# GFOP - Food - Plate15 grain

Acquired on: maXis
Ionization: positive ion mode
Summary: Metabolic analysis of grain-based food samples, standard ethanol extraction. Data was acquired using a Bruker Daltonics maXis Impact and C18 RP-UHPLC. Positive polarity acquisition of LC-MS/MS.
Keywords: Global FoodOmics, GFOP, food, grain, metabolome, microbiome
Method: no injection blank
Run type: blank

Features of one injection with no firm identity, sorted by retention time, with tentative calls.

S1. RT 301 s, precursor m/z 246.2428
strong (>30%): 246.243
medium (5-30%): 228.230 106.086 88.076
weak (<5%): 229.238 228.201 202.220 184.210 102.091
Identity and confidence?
Composition C14H32NO2+; not identified further. A better scan would help confirm this.

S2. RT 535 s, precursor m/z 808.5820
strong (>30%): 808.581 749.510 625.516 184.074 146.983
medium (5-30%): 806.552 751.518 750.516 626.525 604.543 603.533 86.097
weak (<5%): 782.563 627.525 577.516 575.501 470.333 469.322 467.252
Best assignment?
Precursor loses C3H9N to 749.510. Low-mass fragments fit 86.097 C5H12N+. No confident formula. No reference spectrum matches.

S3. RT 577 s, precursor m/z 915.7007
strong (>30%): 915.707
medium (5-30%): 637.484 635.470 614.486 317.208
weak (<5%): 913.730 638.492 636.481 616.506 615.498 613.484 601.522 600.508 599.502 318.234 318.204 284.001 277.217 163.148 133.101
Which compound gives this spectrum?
Low-mass fragments fit 163.148 C12H19+, 133.101 C10H13+. No confident formula. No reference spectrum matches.

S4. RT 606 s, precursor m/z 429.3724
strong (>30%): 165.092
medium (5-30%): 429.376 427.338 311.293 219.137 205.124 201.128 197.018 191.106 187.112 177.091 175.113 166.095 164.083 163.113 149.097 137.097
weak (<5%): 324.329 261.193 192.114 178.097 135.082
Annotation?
Ion C29H49O2+, likely [M+H]+ of C29H48O2; structure open.
Assigned peaks: 137.097: C9H13O+ | 149.097: C10H13O+ | 164.083: C10H12O2+• | 165.092: C10H13O2+ | 177.091: C11H13O2+ | 187.112: C13H15O+ | 191.106: C12H15O2+ | 201.128: C14H17O+ | 219.137: C14H19O2+ | 311.293: C20H39O2+ | 429.376: C29H49O2+ (precursor)
Ranked candidates for C29H48O2 [M+H]+: 0.30 C=C(C)CCCC(C)CCCC(C)CCCC1(C)CCc2c(C)c(O)c(C)c(C)c2O1 | 0.03 C=C(C)C(CCC(C)CCCC(C)C)CCC1(C)CCc2c(C)c(O)c(C)c(C)c2O1 | 0.67 something else

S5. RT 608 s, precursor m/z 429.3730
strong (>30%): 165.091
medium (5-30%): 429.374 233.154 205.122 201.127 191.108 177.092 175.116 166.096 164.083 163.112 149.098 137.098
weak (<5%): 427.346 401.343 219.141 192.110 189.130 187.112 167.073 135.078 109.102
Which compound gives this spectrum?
Composition C29H49O2+; not identified further. A better scan would help confirm this.
Assigned peaks: 163.112: C11H15O+ | 165.091: C10H13O2+ | 187.112: C13H15O+ | 201.127: C14H17O+ | 205.122: C13H17O2+ | 233.154: C15H21O2+ | 429.374: C29H49O2+ (precursor)
Ranked candidates for C29H48O2 [M+H]+: 0.30 C=C(C)CCCC(C)CCCC(C)CCCC1(C)CCc2c(C)c(O)c(C)c(C)c2O1 | 0.03 C=C(C)C(CCC(C)CCCC(C)C)CCC1(C)CCc2c(C)c(O)c(C)c(C)c2O1 | 0.67 something else

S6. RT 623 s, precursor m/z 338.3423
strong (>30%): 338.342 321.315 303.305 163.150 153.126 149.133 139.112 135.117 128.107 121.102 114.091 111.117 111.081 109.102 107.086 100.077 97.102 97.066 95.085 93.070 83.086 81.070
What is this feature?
Ion C22H44NO+, likely [M+H]+ of C22H43NO; structure open.
Assigned peaks: 81.070: C6H9+ | 83.086: C6H11+ | 93.070: C7H9+ | 95.085: C7H11+ | 97.066: C6H9O+ | 97.102: C7H13+ | 100.077: C5H10NO+ | 107.086: C8H11+ | 109.102: C8H13+ | 111.081: C7H11O+ | 111.117: C8H15+ | 114.091: C6H12NO+ | 121.102: C9H13+ | 128.107: C7H14NO+ | 135.117: C10H15+ | 139.112: C9H15O+ | 149.133: C11H17+ | 153.126: C10H17O+ | 303.305: C22H39+ loss of H2O + NH3 | 321.315: C22H41O+ loss of NH3 | 338.342: C22H44NO+ (precursor)

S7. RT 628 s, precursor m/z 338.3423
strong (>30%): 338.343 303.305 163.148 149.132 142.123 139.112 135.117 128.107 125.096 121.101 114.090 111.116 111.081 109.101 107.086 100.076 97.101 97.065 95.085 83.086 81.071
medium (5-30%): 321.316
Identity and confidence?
Ion C22H44NO+, likely [M+H]+ of C22H43NO; structure open.
Assigned peaks: 81.071: C6H9+ | 83.086: C6H11+ | 95.085: C7H11+ | 97.065: C6H9O+ | 97.101: C7H13+ | 100.076: C5H10NO+ | 107.086: C8H11+ | 109.101: C8H13+ | 111.081: C7H11O+ | 111.116: C8H15+ | 114.090: C6H12NO+ | 121.101: C9H13+ | 125.096: C8H13O+ | 128.107: C7H14NO+ | 135.117: C10H15+ | 139.112: C9H15O+ | 142.123: C8H16NO+ | 149.132: C11H17+ | 163.148: C12H19+ | 303.305: C22H39+ loss of H2O + NH3 | 321.316: C22H41O+ loss of NH3 | 338.343: C22H44NO+ (precursor)

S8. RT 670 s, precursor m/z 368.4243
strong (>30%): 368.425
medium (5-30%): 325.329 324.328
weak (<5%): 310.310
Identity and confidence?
Tentative composition C25H54N+.

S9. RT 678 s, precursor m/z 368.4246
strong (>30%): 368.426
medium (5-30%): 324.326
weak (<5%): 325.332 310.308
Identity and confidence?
Tentative composition C25H54N+.

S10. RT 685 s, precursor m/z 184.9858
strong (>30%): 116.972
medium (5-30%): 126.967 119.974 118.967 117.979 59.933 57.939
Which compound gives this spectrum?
Reads as inorganic or metal-containing ion.

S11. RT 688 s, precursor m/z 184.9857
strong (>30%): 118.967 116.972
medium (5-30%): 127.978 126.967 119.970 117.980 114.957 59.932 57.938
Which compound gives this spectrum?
Reads as inorganic or metal-containing ion.

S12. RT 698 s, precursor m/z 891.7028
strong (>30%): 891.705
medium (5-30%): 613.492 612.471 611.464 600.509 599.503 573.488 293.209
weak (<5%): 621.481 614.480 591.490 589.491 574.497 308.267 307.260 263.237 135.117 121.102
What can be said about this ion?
Tentative composition C55H96NaO7+.
Assigned peaks: 121.102: C9H13+ | 135.117: C10H15+ | 263.237: C18H31O+ | 293.209: C16H30NaO3+ | 307.260: C18H36NaO2+ | 574.497: C37H66O4+• | 612.471: C37H65NaO5+• | 891.705: C55H96NaO7+ (precursor)

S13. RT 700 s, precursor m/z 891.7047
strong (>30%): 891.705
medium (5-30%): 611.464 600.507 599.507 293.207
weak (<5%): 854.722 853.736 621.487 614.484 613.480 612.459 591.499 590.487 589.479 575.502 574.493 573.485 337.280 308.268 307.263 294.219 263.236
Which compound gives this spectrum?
Composition C55H96NaO7+; not identified further.
Assigned peaks: 294.219: C18H30O3+• | 307.263: C20H35O2+ | 589.479: C35H66NaO5+ | 591.499: C37H67O5+ | 891.705: C55H96NaO7+ (precursor)

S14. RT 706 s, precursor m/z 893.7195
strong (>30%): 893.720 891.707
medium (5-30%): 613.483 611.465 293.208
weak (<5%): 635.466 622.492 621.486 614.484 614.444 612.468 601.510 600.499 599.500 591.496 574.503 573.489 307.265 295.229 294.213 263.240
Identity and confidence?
Composition C55H98NaO7+; not identified further.

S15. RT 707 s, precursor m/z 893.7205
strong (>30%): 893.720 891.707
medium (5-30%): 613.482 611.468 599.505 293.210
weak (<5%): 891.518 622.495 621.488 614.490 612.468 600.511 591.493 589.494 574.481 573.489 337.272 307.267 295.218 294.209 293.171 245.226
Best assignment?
Composition C55H98NaO7+; not identified further.

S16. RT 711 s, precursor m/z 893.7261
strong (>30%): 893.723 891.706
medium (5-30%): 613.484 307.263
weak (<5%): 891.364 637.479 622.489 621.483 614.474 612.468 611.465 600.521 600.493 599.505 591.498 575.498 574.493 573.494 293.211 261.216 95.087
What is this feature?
Composition C55H98NaO7+; not identified further.

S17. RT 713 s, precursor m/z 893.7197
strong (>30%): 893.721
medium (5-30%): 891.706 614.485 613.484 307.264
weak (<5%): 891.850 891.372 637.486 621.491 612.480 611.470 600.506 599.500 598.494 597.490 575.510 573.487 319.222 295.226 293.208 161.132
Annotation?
Composition C55H98NaO7+; not identified further.

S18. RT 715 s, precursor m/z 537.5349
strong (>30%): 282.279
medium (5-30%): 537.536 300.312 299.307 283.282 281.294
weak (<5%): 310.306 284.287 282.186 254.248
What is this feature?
Tentatively N-[2-(hexadecanoylamino)ethyl]hexadecanamide, CCCCCCCCCCCCCCCC(=O)NCCNC(=O)CCCCCCCCCCCCCCC or a related isomer (C34H68N2O2, [M+H]+).
Assigned peaks: 281.294: C18H37N2+ | 282.279: C18H36NO+ | 299.307: C18H39N2O+ | 537.536: C34H69N2O2+ (precursor)
Ranked candidates for C34H68N2O2 [M+H]+: 0.53 N-[2-(hexadecanoylamino)ethyl]hexadecanamide, CCCCCCCCCCCCCCCC(=O)NCCNC(=O)CCCCCCCCCCCCCCC | 0.47 something else

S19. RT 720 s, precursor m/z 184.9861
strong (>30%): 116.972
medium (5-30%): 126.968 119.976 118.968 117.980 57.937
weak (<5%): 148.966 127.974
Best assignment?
Reads as inorganic or metal-containing ion.

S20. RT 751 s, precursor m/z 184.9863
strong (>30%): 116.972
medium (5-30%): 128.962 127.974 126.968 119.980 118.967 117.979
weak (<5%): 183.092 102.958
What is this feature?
Reads as inorganic or metal-containing ion.

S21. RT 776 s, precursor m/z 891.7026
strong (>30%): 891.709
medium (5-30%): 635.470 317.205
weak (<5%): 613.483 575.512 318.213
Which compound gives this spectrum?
Tentative composition C55H96NaO7+. A better scan would help confirm this.

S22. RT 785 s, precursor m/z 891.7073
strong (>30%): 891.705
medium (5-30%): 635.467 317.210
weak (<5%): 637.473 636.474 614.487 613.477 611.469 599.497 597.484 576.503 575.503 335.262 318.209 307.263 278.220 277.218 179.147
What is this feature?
Tentative composition C55H96NaO7+.
Assigned peaks: 307.263: C20H35O2+ | 597.484: C37H66NaO4+ | 611.469: C39H63O5+ | 613.477: C37H66NaO5+ | 635.467: C39H64NaO5+ | 636.474: C39H65NaO5+• | 891.705: C55H96NaO7+ (precursor)

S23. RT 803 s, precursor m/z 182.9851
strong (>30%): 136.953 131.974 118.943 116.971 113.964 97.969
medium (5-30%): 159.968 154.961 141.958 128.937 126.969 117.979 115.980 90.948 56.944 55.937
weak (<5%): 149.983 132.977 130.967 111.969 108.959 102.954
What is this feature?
Reads as inorganic or metal-containing ion.
